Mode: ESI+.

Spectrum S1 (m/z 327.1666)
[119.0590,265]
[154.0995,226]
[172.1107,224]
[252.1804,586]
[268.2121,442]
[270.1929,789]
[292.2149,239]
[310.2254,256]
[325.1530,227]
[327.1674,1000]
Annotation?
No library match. No confident formula. Eluted at 187 s.

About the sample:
Sample origin: Atheniella adonia
MS platform: impact HD
This injection: setting: wild collected, mushroom festival, rural; extract: methanol; material: mushroom fruiting body tissue
Data set: Mount Pisgah Mushrooms 2019 Samples
